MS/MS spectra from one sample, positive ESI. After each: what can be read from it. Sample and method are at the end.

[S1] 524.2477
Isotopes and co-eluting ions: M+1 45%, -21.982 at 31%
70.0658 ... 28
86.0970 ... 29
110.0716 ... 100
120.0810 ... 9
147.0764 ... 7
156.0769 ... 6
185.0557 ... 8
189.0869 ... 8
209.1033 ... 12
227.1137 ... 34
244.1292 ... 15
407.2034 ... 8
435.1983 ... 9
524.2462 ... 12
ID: By mass alone: 156.0769 C6H10N3O2+, 147.0764 C5H11N2O3+, 120.0810 C8H10N+, 110.0716 C5H8N3+, 86.0970 C5H12N+, 70.0658 C4H8N+. Often a marker: 110.0716 (histidine immonium), 86.0970 (leucine or isoleucine immonium), 70.0658 (proline immonium); isomers are possible. No formula scored well. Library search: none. Eluted at 253 s. Energy setting: 35.

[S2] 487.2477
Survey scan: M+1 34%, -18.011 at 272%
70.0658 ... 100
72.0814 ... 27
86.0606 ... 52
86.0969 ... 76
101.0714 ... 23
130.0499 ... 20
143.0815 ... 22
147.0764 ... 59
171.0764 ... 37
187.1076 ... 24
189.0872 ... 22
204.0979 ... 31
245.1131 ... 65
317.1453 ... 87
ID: By mass alone: 171.0764 C7H11N2O3+, 147.0764 C5H11N2O3+, 143.0815 C6H11N2O2+, 130.0499 C5H8NO3+, 101.0714 C4H9N2O+, 86.0969 C5H12N+, 86.0606 C4H8NO+, 72.0814 C4H10N+, 70.0658 C4H8N+. Often a marker: 86.0969 (leucine or isoleucine immonium), 70.0658 (proline immonium); isomers are possible. No formula scored well. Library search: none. Eluted at 256 s. Energy setting: 35.

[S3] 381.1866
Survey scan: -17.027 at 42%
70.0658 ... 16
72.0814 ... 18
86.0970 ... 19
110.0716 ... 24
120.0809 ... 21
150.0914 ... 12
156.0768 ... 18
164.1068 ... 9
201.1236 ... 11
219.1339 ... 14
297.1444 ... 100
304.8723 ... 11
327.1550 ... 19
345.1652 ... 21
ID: Tentative composition C15H29N2O9+. The call may need more than this one scan. Estimated probability 0.71. Eluted at 257 s. Energy setting: 35.
Peak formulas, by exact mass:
- 327.1550 = C15H23N2O6+
- 297.1444 = C14H21N2O5+
- 219.1339 = C9H19N2O4+
- 201.1236 = C9H17N2O3+
- 164.1068 = C10H14NO+
- 150.0914 = C9H12NO+
- 120.0809 = C8H10N+
- 86.0970 = C5H12N+
- 72.0814 = C4H10N+
- 70.0658 = C4H8N+

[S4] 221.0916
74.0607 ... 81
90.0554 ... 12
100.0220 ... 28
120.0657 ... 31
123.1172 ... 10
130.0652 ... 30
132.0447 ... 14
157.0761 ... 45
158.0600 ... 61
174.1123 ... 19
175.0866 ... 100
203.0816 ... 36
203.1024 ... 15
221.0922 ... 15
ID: Likely formula C11H12N2O3 ([M+H]+, ion C11H13N2O3+). Estimated probability 0.88. The spectrum may be mixed. Eluted at 258 s. Energy setting: 35.
Peak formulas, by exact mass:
- 221.0922 = precursor
- 203.0816 = C11H11N2O2+
- 175.0866 = C10H11N2O+
- 158.0600 = C10H8NO+
- 157.0761 = C10H9N2+
- 132.0447 = C8H6NO+
- 130.0652 = C9H8N+
- 90.0554 = C3H8NO2+
- 74.0607 = C3H8NO+
Possible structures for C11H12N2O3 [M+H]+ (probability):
- 0.44 Oxindolylalanine, NC(CC1C(=O)Nc2ccccc21)C(=O)O
- 0.03 2-(3-pyridin-3-ylprop-2-enoylamino)propanoic acid, CC(NC(=O)C=Cc1cccnc1)C(=O)O
- 0.03 CC(O)C1NC(=O)c2ccccc2NC1=O (in silico)
- 0.50 none of these

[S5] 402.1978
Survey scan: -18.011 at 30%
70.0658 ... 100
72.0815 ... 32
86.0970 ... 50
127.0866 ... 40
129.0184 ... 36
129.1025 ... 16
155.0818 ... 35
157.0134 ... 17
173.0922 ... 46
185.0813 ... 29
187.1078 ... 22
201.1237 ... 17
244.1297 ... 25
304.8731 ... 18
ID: By mass alone: 173.0922 C7H13N2O3+, 157.0134 C6H5O5+, 155.0818 C7H11N2O2+, 129.1025 C6H13N2O+, 129.0184 C5H5O4+, 127.0866 C6H11N2O+, 86.0970 C5H12N+, 72.0815 C4H10N+, 70.0658 C4H8N+. Often a marker: 86.0970 (leucine or isoleucine immonium), 70.0658 (proline immonium); isomers are possible. Ranked ion formulas (unconfirmed): C16H28N5O7+ (score 0.17, explains 92%). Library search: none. Eluted at 260 s. Energy setting: 35.

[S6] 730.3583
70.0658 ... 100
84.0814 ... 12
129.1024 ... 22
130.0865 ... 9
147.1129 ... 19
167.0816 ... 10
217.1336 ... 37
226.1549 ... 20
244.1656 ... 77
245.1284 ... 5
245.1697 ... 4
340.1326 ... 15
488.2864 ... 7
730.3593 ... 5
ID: By mass alone: 167.0816 C8H11N2O2+, 147.1129 C6H15N2O2+, 130.0865 C6H12NO2+, 129.1024 C6H13N2O+, 84.0814 C5H10N+, 70.0658 C4H8N+. Often a marker: 70.0658 (proline immonium); isomers are possible. No formula scored well. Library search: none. Eluted at 260 s. Energy setting: 35.

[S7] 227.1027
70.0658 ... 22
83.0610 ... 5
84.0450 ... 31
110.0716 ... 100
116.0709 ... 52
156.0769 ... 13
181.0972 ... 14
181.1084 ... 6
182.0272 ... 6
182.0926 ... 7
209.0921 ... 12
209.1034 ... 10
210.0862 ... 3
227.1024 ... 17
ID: Tentative composition C10H15N2O4+. This ion alone may not settle the call. Estimated probability 0.60. The spectrum may be mixed. Eluted at 263 s. Energy setting: 35.
Peak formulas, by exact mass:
- 227.1024 = precursor
- 209.0921 = C10H13N2O3+
- 181.0972 = C9H13N2O2+
- 116.0709 = C5H10NO2+
- 84.0450 = C4H6NO+
- 83.0610 = C4H7N2+
- 70.0658 = C4H8N+

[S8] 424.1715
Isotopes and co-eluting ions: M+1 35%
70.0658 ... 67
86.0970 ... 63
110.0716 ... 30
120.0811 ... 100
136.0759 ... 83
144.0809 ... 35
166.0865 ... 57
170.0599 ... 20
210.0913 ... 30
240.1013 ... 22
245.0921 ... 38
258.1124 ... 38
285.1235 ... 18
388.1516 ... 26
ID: Precursor loses 2 H2O to 388.1516. By mass alone: 144.0809 C10H10N+, 136.0759 C8H10NO+, 120.0811 C8H10N+, 110.0716 C5H8N3+, 86.0970 C5H12N+, 70.0658 C4H8N+. Often a marker: 136.0759 (tyrosine immonium), 120.0811 (phenylalanine immonium), 110.0716 (histidine immonium); isomers are possible. Ranked ion formulas (unconfirmed): C19H26N3O8+ (score 0.40, explains 93%). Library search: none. Eluted at 263 s. Energy setting: 35.

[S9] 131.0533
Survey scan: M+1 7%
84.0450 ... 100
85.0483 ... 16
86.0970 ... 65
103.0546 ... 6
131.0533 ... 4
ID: Likely formula C5H7NO3 ([M+H]+, ion C5H8NO3+). The selected precursor is its M+1 isotope peak. Estimated probability 0.70. Eluted at 265 s. Energy setting: 35.

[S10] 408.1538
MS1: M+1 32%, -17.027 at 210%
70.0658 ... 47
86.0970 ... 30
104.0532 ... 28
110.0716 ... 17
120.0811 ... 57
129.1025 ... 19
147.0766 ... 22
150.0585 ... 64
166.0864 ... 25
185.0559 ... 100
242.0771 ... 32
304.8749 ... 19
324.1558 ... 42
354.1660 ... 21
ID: By mass alone: 147.0766 C5H11N2O3+, 129.1025 C6H13N2O+, 120.0811 C8H10N+, 110.0716 C5H8N3+, 86.0970 C5H12N+, 70.0658 C4H8N+. Often a marker: 120.0811 (phenylalanine immonium), 110.0716 (histidine immonium), 86.0970 (leucine or isoleucine immonium); isomers are possible. No formula scored well. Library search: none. Eluted at 267 s. Energy setting: 35.

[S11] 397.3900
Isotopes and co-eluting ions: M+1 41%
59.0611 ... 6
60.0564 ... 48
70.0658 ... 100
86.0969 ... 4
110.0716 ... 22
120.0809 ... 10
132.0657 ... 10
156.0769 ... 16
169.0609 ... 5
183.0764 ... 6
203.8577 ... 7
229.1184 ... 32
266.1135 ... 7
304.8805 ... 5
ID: By mass alone: 156.0769 C6H10N3O2+, 132.0657 C5H10NO3+, 120.0809 C8H10N+, 110.0716 C5H8N3+, 70.0658 C4H8N+. Often a marker: 110.0716 (histidine immonium), 70.0658 (proline immonium); isomers are possible. No formula scored well. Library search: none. Eluted at 269 s. Energy setting: 35.

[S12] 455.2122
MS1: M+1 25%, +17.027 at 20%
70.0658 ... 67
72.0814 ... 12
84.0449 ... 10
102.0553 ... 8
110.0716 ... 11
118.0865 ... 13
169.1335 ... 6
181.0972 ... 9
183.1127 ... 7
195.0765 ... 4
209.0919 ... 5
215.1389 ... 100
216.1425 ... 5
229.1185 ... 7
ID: Likely formula C20H30N4O8 ([M+H]+, ion C20H31N4O8+). Estimated probability 0.84. Eluted at 270 s. Energy setting: 35.
Peak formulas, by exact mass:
- 229.1185 = C10H17N2O4+
- 215.1389 = C10H19N2O3+
- 209.0919 = C10H13N2O3+
- 195.0765 = C9H11N2O3+
- 183.1127 = C9H15N2O2+
- 181.0972 = C9H13N2O2+
- 169.1335 = C9H17N2O+
- 118.0865 = C5H12NO2+
- 110.0716 = C5H8N3+
- 102.0553 = C4H8NO2+
- 84.0449 = C4H6NO+
- 72.0814 = C4H10N+
- 70.0658 = C4H8N+
Possible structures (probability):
- 0.13 CC(C)C(NC(=O)C1CCCN1C(=O)C(CCC(=O)O)NC(=O)C1CCC(=O)N1)C(=O)O as [M+H]+ (in silico)
- 0.03 CC(C)C(NC(=O)C1CCCN1C(=O)C(CCC(=O)O)NC(=O)C(N)CCC(=O)O)C(=O)O as [M+H-H2O]+ (in silico)
- 0.84 none of these

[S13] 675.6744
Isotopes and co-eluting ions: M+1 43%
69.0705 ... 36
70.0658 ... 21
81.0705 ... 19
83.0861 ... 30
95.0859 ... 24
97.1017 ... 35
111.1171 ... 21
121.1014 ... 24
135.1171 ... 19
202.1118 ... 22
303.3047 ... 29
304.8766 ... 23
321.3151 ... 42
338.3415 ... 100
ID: Possibly a dimer of the ion at 338.3415. By mass alone: 135.1171 C10H15+, 121.1014 C9H13+, 111.1171 C8H15+, 97.1017 C7H13+, 95.0859 C7H11+, 83.0861 C6H11+, 81.0705 C6H9+, 70.0658 C4H8N+, 69.0705 C5H9+. Often a marker: 70.0658 (proline immonium); isomers are possible. Ranked ion formulas (unconfirmed): C44H87N2O2+ (score 0.45, explains 86%). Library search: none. Eluted at 274 s. Energy setting: 35.

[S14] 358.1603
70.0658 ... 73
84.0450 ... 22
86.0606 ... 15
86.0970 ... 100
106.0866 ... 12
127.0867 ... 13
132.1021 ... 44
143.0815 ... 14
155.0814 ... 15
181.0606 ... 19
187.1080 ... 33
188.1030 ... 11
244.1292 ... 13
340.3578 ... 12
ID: Tentative composition C15H24N3O7+. This ion alone may not settle the call. Estimated probability 0.75. The spectrum may be mixed. Eluted at 278 s. Energy setting: 35.
Peak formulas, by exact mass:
- 244.1292 = C10H18N3O4+
- 188.1030 = C7H14N3O3+
- 187.1080 = C8H15N2O3+
- 181.0606 = C8H9N2O3+
- 155.0814 = C7H11N2O2+
- 143.0815 = C6H11N2O2+
- 132.1021 = C6H14NO2+
- 127.0867 = C6H11N2O+
- 106.0866 = C4H12NO2+
- 86.0970 = C5H12N+
- 86.0606 = C4H8NO+
- 84.0450 = C4H6NO+
- 70.0658 = C4H8N+

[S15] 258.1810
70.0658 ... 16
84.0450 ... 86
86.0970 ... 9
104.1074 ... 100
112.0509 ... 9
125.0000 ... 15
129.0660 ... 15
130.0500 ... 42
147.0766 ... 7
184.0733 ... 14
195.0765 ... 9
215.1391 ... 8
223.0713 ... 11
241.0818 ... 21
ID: By mass alone: 147.0766 C5H11N2O3+, 130.0500 C5H8NO3+, 129.0660 C5H9N2O2+, 112.0509 C4H6N3O+, 104.1074 C5H14NO+, 86.0970 C5H12N+, 84.0450 C4H6NO+, 70.0658 C4H8N+. Often a marker: 104.1074 (choline), 84.0450 (glutamate or glutamine fragment), 70.0658 (proline immonium); isomers are possible. No formula scored well. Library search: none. The spectrum may be mixed. Eluted at 279 s. Energy setting: 35.

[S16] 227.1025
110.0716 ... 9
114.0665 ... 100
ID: Tentative composition C10H15N2O4+. This ion alone may not settle the call. The spectrum may be mixed. Eluted at 286 s. Energy setting: 35.

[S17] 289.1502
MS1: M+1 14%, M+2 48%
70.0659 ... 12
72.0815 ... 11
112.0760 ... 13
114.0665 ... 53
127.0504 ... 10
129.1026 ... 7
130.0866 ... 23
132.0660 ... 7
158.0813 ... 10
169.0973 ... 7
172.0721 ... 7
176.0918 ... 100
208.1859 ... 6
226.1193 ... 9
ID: Likely formula C11H20N4O5 ([M+H]+, ion C11H21N4O5+). Estimated probability 0.76. Eluted at 289 s. Energy setting: 35.
Peak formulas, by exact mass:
- 226.1193 = C10H16N3O3+
- 176.0918 = C7H14NO4+
- 172.0721 = C6H10N3O3+
- 169.0973 = C8H13N2O2+
- 158.0813 = C7H12NO3+
- 132.0660 = C5H10NO3+
- 130.0866 = C6H12NO2+
- 129.1026 = C6H13N2O+
- 127.0504 = C5H7N2O2+
- 114.0665 = C4H8N3O+
- 112.0760 = C6H10NO+
- 72.0815 = C4H10N+
- 70.0659 = C4H8N+

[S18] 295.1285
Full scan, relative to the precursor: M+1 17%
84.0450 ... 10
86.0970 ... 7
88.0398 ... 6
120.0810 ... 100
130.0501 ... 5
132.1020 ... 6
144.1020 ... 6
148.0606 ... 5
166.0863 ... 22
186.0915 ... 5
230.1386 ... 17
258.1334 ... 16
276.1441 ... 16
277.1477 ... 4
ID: Tentatively Glutamylphenylalanine, NC(CCC(=O)NC(Cc1ccccc1)C(=O)O)C(=O)O (C14H18N2O5, [M+H]+). Likely class: Carboxylic acids and derivatives. Estimated probability 0.58. Eluted at 300 s. Energy setting: 35.
Peak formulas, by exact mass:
- 186.0915 = C12H12NO+
- 166.0863 = C9H12NO2+
- 148.0606 = C5H10NO4+
- 144.1020 = C7H14NO2+
- 132.1020 = C6H14NO2+
- 130.0501 = C5H8NO3+
- 120.0810 = C8H10N+
- 88.0398 = C3H6NO2+
- 86.0970 = C5H12N+
- 84.0450 = C4H6NO+
Possible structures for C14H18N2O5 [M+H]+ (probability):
- 0.58 Glutamylphenylalanine, NC(CCC(=O)NC(Cc1ccccc1)C(=O)O)C(=O)O
- 0.42 none of these

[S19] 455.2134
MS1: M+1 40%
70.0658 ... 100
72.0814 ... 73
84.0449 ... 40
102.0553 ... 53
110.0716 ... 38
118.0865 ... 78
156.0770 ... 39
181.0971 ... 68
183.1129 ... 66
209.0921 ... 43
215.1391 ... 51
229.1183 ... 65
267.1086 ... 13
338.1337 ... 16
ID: Likely formula C20H30N4O8 ([M+H]+, ion C20H31N4O8+). Estimated probability 0.81. Eluted at 302 s. Energy setting: 35.
Peak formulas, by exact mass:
- 229.1183 = C10H17N2O4+
- 215.1391 = C10H19N2O3+
- 209.0921 = C10H13N2O3+
- 183.1129 = C9H15N2O2+
- 181.0971 = C9H13N2O2+
- 156.0770 = C6H10N3O2+
- 118.0865 = C5H12NO2+
- 110.0716 = C5H8N3+
- 102.0553 = C4H8NO2+
- 84.0449 = C4H6NO+
- 72.0814 = C4H10N+
- 70.0658 = C4H8N+
Possible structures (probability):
- 0.13 CC(C)C(NC(=O)C1CCCN1C(=O)C(CCC(=O)O)NC(=O)C1CCC(=O)N1)C(=O)O as [M+H]+ (in silico)
- 0.03 CC(C)C(NC(=O)C1CCCN1C(=O)C(CCC(=O)O)NC(=O)C(N)CCC(=O)O)C(=O)O as [M+H-H2O]+ (in silico)
- 0.84 none of these

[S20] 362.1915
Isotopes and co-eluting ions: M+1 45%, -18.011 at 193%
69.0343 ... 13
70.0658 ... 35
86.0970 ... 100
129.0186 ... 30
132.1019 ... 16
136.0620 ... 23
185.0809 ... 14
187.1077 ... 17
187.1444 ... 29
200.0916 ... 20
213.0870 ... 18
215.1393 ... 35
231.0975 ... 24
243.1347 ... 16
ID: By mass alone: 136.0620 C5H6N5+, 132.1019 C6H14NO2+, 129.0186 C5H5O4+, 86.0970 C5H12N+, 70.0658 C4H8N+. Often a marker: 136.0620 (protonated adenine), 86.0970 (leucine or isoleucine immonium), 70.0658 (proline immonium); isomers are possible. No formula scored well. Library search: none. Eluted at 310 s. Energy setting: 35.

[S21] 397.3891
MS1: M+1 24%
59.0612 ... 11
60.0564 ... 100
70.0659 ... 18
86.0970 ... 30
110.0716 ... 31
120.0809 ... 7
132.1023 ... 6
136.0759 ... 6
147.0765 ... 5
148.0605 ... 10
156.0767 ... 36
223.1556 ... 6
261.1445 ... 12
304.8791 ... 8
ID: By mass alone: 156.0767 C6H10N3O2+, 147.0765 C5H11N2O3+, 136.0759 C8H10NO+, 132.1023 C6H14NO2+, 120.0809 C8H10N+, 110.0716 C5H8N3+, 86.0970 C5H12N+. Often a marker: 110.0716 (histidine immonium), 86.0970 (leucine or isoleucine immonium); isomers are possible. No formula scored well. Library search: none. Eluted at 313 s. Energy setting: 35.

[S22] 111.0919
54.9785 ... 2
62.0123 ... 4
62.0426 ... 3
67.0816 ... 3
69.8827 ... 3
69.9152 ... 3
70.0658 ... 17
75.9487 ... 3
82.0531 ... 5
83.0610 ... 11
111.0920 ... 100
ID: Tentative composition C6H11N2+. A better scan would help confirm this. Estimated probability 0.71. Eluted at 318 s. Energy setting: 35.
Peak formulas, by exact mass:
- 111.0920 = precursor
- 83.0610 = C4H7N2+
- 70.0658 = C4H8N+
Possible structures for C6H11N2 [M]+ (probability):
- 0.33 1-Ethyl-3-methylimidazolium, CCn1cc[n+](C)c1
- 0.67 none of these

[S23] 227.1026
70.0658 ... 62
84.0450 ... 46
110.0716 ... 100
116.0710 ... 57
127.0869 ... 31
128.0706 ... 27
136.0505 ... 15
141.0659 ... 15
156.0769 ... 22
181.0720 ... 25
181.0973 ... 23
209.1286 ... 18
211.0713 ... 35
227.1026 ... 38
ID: Composition C10H15N2O4+; not identified further. Likely class: Carboxylic acids and derivatives. Estimated probability 0.98. The spectrum may be mixed. Eluted at 320 s. Energy setting: 35.
Peak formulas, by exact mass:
- 227.1026 = precursor
- 211.0713 = C9H11N2O4+
- 181.0973 = C9H13N2O2+
- 141.0659 = C6H9N2O2+
- 128.0706 = C6H10NO2+
- 127.0869 = C6H11N2O+
- 116.0710 = C5H10NO2+
- 84.0450 = C4H6NO+
- 70.0658 = C4H8N+

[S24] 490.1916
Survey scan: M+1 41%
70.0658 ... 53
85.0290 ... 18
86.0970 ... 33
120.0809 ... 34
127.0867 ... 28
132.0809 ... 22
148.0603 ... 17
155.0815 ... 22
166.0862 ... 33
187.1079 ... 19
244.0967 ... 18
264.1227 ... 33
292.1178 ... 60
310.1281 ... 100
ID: Likely formula C21H31NO12 ([M+H]+, ion C21H32NO12+). Estimated probability 0.94. Eluted at 323 s. Energy setting: 35.
Peak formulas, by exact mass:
- 292.1178 = C15H18NO5+
- 264.1227 = C14H18NO4+
- 244.0967 = C14H14NO3+
- 166.0862 = C9H12NO2+
- 148.0603 = C5H10NO4+
- 132.0809 = C9H10N+
- 120.0809 = C8H10N+
- 86.0970 = C5H12N+
- 85.0290 = C4H5O2+
- 70.0658 = C4H8N+
Possible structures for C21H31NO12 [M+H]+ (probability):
- 0.19 O=C(O)C(Cc1ccccc1)NCC1(O)OCC(O)C(OC2OC(CO)C(O)C(O)C2O)C1O
- 0.05 O=C(O)C(Cc1ccccc1)NCC1(O)OC(CO)C(OC2OC(CO)C(O)C(O)C2O)C1O (in silico)
- 0.76 none of these

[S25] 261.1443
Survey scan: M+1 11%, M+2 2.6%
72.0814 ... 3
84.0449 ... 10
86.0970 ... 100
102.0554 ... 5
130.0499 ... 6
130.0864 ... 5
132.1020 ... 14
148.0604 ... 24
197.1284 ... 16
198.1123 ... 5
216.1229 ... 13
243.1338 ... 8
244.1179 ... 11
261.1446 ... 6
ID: [M+H]+ of C11H20N2O5; probably Leu-Glu, CC(C)CC(N)C(=O)NC(CCC(=O)O)C(=O)O or a near isomer. Likely class: Carboxylic acids and derivatives. Estimated probability 0.84. Eluted at 323 s. Energy setting: 35.
Peak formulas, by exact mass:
- 261.1446 = precursor
- 244.1179 = C11H18NO5+
- 243.1338 = C11H19N2O4+
- 216.1229 = C10H18NO4+
- 198.1123 = C10H16NO3+
- 197.1284 = C10H17N2O2+
- 148.0604 = C5H10NO4+
- 132.1020 = C6H14NO2+
- 130.0864 = C6H12NO2+
- 130.0499 = C5H8NO3+
- 102.0554 = C4H8NO2+
- 86.0970 = C5H12N+
- 84.0449 = C4H6NO+
Possible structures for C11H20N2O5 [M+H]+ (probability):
- 0.84 Leu-Glu, CC(C)CC(N)C(=O)NC(CCC(=O)O)C(=O)O
- 0.16 none of these

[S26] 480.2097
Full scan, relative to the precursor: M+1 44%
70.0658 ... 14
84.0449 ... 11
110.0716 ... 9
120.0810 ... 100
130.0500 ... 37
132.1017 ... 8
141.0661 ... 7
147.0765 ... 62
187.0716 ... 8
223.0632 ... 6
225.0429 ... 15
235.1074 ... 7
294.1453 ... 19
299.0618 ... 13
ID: By mass alone: 147.0765 C5H11N2O3+, 141.0661 C6H9N2O2+, 130.0500 C5H8NO3+, 120.0810 C8H10N+, 110.0716 C5H8N3+, 84.0449 C4H6NO+, 70.0658 C4H8N+. Often a marker: 120.0810 (phenylalanine immonium); isomers are possible. Ranked ion formulas (unconfirmed): C22H26N9O4+ (score 0.13, explains 92%). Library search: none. Eluted at 325 s. Energy setting: 35.

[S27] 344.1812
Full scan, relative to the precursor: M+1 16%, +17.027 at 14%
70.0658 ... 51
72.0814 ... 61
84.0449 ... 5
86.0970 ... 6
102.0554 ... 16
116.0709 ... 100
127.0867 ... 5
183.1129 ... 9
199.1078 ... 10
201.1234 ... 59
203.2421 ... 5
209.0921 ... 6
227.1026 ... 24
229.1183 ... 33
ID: Likely formula C15H25N3O6 ([M+H]+, ion C15H26N3O6+). Likely class: Carboxylic acids and derivatives. Estimated probability 0.88. Eluted at 327 s. Energy setting: 35.
Peak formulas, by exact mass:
- 229.1183 = C10H17N2O4+
- 227.1026 = C10H15N2O4+
- 209.0921 = C10H13N2O3+
- 201.1234 = C9H17N2O3+
- 199.1078 = C9H15N2O3+
- 183.1129 = C9H15N2O2+
- 127.0867 = C6H11N2O+
- 116.0709 = C5H10NO2+
- 102.0554 = C4H8NO2+
- 86.0970 = C5H12N+
- 84.0449 = C4H6NO+
- 72.0814 = C4H10N+
- 70.0658 = C4H8N+

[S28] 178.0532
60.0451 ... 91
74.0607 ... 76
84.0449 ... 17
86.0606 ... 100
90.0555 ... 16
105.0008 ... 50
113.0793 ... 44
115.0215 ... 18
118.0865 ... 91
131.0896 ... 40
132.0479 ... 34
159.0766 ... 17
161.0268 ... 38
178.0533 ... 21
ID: Likely formula C6H11NO3S ([M+H]+, ion C6H12NO3S+). Estimated probability 0.84. Eluted at 328 s. Energy setting: 35.
Peak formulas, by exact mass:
- 178.0533 = precursor
- 161.0268 = C6H9O3S+
- 132.0479 = C5H10NOS+
- 118.0865 = C5H12NO2+
- 115.0215 = C5H7OS+
- 105.0008 = C3H5O2S+
- 90.0555 = C3H8NO2+
- 86.0606 = C4H8NO+
- 84.0449 = C4H6NO+
- 74.0607 = C3H8NO+
- 60.0451 = C2H6NO+

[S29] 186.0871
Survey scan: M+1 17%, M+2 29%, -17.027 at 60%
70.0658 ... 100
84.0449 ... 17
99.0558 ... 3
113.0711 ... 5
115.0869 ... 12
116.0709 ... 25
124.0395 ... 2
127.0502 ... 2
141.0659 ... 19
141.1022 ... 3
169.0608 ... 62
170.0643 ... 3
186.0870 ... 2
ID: Likely formula C7H11N3O3 ([M+H]+, ion C7H12N3O3+). Estimated probability 0.70. Eluted at 329 s. Energy setting: 35.
Peak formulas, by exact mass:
- 186.0870 = precursor
- 169.0608 = C7H9N2O3+
- 141.0659 = C6H9N2O2+
- 116.0709 = C5H10NO2+
- 115.0869 = C5H11N2O+
- 113.0711 = C5H9N2O+
- 84.0449 = C4H6NO+
- 70.0658 = C4H8N+

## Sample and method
Organism: Bacteroides fragilis
Instrument: Thermo Q-Exactive HF
Material: microbial cells
Time: 24 h
Treatment: 13C-labelled inulin tracer
Strain: ATCC 25285
Method: HILIC-HRMS
This injection: sample source: Bacteroides fragilis cells
Project: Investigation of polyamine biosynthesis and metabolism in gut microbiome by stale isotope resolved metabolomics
